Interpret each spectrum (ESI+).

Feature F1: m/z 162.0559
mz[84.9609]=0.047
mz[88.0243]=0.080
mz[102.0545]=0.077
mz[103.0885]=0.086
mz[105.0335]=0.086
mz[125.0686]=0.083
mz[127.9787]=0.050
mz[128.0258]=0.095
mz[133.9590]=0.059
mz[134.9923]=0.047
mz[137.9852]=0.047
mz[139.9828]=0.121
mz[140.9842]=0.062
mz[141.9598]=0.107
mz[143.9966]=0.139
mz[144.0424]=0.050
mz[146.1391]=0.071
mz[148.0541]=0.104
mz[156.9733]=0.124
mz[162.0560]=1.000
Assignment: Tentative composition C9H8NO2+. This scan alone may not settle the call. Retention time: 44 s.

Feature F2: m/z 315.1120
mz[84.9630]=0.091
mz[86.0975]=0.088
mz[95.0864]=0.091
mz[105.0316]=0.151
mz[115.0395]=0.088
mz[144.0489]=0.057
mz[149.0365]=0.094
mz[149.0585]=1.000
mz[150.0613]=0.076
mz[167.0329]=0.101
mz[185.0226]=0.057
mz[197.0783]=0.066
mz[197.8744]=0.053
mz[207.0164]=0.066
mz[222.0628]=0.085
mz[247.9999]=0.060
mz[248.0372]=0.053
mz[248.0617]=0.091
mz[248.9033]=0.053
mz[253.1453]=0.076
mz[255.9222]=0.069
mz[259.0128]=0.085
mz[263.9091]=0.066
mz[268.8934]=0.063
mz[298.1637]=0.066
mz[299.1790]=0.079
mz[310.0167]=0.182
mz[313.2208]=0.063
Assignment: Low-mass fragments fit 115.0395 C5H7O3+, 95.0864 C7H11+, 86.0975 C5H12N+. Retention time: 69 s.

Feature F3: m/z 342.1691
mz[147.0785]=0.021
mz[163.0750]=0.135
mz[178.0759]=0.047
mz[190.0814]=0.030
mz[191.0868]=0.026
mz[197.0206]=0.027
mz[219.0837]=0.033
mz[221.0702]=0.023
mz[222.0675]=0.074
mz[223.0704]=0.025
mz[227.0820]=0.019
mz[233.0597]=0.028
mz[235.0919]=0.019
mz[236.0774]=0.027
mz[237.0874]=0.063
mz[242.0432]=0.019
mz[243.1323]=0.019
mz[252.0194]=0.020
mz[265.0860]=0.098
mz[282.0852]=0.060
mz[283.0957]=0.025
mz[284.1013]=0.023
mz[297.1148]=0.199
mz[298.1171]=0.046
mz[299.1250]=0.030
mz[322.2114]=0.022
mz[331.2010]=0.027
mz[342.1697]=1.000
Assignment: The ion is C20H24NO4+. This scan alone may not settle the call. Retention time: 143 s.

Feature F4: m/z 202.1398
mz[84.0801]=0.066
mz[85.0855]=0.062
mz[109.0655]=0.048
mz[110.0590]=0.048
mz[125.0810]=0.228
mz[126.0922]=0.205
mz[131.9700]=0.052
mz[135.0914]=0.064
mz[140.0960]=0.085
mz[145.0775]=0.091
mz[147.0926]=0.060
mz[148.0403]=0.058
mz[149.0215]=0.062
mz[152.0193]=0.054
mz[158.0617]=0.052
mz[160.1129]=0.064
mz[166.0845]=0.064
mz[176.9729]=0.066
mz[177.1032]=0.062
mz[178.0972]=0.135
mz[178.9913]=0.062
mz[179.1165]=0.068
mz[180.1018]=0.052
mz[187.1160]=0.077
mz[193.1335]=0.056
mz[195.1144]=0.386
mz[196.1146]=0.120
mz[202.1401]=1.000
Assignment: No annotation. Retention time: 146 s.

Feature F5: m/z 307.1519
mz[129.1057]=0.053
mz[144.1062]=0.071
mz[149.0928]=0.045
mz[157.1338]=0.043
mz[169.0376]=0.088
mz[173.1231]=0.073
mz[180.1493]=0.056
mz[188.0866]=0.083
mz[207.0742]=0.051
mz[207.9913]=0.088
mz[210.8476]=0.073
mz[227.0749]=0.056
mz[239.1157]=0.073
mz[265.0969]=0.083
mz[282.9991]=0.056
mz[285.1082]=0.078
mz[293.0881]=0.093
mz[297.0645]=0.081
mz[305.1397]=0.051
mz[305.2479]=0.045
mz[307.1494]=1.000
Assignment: Tentative composition C15H24NaO5+. Another ion of the same compound would help confirm this. Retention time: 154 s.

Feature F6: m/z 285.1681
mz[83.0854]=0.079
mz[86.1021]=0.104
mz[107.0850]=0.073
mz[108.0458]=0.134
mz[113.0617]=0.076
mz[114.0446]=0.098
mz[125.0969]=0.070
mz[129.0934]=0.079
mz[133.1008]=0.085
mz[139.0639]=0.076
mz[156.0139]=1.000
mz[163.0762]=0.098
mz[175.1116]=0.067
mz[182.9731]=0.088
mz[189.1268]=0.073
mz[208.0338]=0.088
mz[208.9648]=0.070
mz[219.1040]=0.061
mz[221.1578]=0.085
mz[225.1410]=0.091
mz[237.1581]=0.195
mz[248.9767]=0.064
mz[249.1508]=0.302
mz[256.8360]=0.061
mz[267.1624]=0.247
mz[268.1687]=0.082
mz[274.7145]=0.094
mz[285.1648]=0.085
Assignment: Tentative composition C15H25O5+. This scan alone may not settle the call. Much of the strong signal is not assigned to this ion. Retention time: 155 s.

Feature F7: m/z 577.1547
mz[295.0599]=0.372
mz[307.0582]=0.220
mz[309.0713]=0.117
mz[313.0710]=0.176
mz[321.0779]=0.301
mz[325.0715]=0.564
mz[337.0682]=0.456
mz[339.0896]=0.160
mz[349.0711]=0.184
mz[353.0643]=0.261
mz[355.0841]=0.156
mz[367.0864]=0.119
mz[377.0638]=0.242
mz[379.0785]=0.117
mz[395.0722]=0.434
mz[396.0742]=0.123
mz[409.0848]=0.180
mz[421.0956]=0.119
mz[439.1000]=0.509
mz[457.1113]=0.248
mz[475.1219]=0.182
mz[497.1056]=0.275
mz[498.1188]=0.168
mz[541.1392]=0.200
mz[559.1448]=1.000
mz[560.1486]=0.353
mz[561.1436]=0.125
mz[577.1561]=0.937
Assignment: Likely formula C27H28O14 ([M+H]+, ion C27H29O14+). Retention time: 160 s.
Peaks: 295.0599 = C17H11O5+; 307.0582 = C18H11O5+; 313.0710 = C17H13O6+; 321.0779 = C19H13O5+; 325.0715 = C18H13O6+; 337.0682 = C19H13O6+; 349.0711 = C20H13O6+; 353.0643 = C19H13O7+; 355.0841 = C19H15O7+; 367.0864 = C13H19O12+; 379.0785 = C21H15O7+; 421.0956 = C16H21O13+; 439.1000 = C23H19O9+; 457.1113 = C23H21O10+; 475.1219 = C23H23O11+; 497.1056 = C25H21O11+ (loss of C2H8O3); 559.1448 = C27H27O13+ (loss of H2O); 577.1561 = C27H29O14+ precursor
Possible structures for C27H30O15 [M+H-H2O]+ (probability): O=c1c(-c2ccc(O)cc2)coc2c(C3OC(CO)C(O)C(O)C3O)c(O)c(C3OC(CO)C(O)C(O)C3O)c(O)c12, p=0.09; Vicenin 2, O=c1cc(-c2ccc(O)cc2)oc2c(C3OC(CO)C(O)C(O)C3O)c(O)c(C3OC(CO)C(O)C(O)C3O)c(O)c12, p=0.08; something else, p=0.83

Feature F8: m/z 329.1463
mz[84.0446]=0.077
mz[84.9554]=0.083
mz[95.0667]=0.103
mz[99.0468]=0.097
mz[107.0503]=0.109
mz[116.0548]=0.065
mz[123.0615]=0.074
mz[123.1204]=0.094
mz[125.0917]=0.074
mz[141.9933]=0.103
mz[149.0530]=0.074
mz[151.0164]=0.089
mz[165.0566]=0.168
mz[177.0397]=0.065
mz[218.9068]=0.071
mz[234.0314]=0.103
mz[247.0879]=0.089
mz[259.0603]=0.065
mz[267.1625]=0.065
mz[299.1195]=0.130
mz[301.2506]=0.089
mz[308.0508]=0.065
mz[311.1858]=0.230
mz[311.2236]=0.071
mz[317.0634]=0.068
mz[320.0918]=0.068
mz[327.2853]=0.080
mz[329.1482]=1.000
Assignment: Tentative composition C16H22N2NaO4+. Another ion of the same compound would help confirm this. Retention time: 167 s.

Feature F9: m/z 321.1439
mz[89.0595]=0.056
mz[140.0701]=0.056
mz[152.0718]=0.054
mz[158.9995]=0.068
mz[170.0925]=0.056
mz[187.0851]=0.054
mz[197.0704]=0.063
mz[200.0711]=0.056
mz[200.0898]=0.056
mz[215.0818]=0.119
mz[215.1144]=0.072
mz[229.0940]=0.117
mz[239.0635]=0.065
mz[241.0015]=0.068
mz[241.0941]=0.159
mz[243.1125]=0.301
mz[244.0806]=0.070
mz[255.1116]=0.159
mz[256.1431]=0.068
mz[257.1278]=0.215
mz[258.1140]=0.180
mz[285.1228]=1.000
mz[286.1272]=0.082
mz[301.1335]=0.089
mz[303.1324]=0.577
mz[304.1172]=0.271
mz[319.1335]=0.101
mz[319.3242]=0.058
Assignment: Likely formula C16H20N2O5 ([M+H]+, ion C16H21N2O5+). This scan alone may not settle the call. Retention time: 177 s.
Peaks: 89.0595 = C4H9O2+; 140.0701 = C7H10NO2+; 152.0718 = C8H10NO2+; 200.0711 = C12H10NO2+; 215.0818 = C12H11N2O2+; 243.1125 = C14H15N2O2+ (loss of C2H6O3); 255.1116 = C15H15N2O2+ (loss of CH6O3); 257.1278 = C15H17N2O2+ (loss of CH2O2 + H2O); 258.1140 = C15H16NO3+ (loss of CH5NO2); 285.1228 = C16H17N2O3+ (loss of 2 H2O); 303.1324 = C16H19N2O4+ (loss of H2O); 304.1172 = C16H18NO5+ (loss of NH3)

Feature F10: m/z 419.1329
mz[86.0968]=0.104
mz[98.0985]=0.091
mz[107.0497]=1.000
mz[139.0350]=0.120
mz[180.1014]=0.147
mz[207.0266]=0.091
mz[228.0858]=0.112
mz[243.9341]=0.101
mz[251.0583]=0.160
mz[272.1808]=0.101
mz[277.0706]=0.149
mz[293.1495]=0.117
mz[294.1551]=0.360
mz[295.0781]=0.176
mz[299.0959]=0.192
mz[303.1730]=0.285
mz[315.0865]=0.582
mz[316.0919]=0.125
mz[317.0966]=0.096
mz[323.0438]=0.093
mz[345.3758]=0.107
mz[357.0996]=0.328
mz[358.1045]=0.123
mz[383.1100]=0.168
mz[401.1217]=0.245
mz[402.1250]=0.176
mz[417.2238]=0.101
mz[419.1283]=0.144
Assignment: Losses from the precursor: H2O to 401.1217, 2 H2O to 383.1100. Low-mass fragments fit 86.0968 C5H12N+. Retention time: 185 s.

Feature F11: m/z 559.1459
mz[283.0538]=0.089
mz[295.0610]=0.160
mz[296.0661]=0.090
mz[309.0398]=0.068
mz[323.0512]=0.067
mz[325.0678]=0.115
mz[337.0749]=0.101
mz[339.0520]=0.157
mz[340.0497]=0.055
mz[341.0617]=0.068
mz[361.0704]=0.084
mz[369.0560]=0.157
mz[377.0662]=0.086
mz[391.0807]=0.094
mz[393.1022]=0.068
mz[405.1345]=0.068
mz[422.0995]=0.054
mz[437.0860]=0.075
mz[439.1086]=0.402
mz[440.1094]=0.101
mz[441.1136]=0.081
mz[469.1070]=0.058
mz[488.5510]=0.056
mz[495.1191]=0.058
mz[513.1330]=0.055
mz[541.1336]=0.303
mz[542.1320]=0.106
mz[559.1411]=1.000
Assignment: Tentative composition C27H27O13+. Retention time: 188 s.
Peaks: 295.0610 = C17H11O5+; 309.0398 = C17H9O6+; 337.0749 = C12H17O11+; 339.0520 = C18H11O7+; 361.0704 = C21H13O6+; 377.0662 = C21H13O7+; 391.0807 = C22H15O7+; 393.1022 = C15H21O12+; 405.1345 = C24H21O6+; 437.0860 = C23H17O9+; 541.1336 = C27H25O12+ (loss of H2O); 559.1411 = C27H27O13+ precursor

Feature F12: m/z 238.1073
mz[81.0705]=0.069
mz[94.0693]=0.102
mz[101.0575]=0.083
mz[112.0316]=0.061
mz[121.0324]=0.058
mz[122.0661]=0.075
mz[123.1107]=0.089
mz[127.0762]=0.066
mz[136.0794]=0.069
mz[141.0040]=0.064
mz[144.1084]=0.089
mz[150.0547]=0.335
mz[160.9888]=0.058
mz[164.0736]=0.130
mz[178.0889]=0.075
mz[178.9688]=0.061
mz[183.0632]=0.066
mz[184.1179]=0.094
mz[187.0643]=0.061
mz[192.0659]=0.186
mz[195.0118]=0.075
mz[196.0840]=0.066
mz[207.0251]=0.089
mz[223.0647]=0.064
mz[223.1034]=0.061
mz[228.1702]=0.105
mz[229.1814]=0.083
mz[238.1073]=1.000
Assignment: Likely formula C12H15NO4 ([M+H]+, ion C12H16NO4+). Retention time: 210 s.

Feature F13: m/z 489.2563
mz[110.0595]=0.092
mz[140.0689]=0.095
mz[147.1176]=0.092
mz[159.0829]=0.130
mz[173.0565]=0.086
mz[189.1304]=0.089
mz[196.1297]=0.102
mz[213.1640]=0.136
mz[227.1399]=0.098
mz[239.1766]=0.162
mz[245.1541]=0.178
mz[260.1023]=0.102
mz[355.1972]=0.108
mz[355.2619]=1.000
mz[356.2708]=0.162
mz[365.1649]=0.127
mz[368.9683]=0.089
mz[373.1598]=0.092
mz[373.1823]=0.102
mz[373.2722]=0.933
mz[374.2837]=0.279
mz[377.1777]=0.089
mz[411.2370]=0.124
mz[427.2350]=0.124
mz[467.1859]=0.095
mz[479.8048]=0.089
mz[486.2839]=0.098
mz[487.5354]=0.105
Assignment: Tentative composition C24H41O8S+. This scan alone may not settle the call. Much of the strong signal is not assigned to this ion. Retention time: 240 s.

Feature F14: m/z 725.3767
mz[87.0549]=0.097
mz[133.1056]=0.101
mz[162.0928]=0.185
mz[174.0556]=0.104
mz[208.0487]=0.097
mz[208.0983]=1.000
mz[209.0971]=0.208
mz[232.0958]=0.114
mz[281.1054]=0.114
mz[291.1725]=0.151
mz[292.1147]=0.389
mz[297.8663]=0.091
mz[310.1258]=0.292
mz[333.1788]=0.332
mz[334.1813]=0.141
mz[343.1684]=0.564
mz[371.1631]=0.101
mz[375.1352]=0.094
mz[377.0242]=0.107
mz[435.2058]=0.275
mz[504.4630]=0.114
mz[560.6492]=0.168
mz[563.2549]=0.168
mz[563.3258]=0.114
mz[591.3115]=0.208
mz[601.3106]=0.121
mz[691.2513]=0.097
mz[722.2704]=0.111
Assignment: Losses from the precursor: C6H10O5 to 563.3258. Low-mass fragments fit 87.0549 C3H7N2O+. Retention time: 246 s.

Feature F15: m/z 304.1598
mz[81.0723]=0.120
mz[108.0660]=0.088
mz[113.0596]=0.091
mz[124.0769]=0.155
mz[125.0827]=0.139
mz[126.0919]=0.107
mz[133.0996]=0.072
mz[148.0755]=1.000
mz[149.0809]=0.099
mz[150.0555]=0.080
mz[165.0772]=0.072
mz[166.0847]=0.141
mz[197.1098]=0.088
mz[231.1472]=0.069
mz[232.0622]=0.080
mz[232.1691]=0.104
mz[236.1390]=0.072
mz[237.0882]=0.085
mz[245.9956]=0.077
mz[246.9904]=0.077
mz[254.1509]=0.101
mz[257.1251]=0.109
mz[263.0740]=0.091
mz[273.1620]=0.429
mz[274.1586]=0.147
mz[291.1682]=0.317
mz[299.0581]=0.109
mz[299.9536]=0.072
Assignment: Low-mass fragments fit 124.0769 C7H10NO+, 108.0660 C3H10NO3+. Retention time: 247 s.

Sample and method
Organism or sample type: Homo sapiens
MS platform: impact
Time: day 24
Extract: ethanol-water (9:1)
Method: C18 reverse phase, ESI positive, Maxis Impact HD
Material: feces
Clinical group: healthy
Dataset: Malawi Legume Study
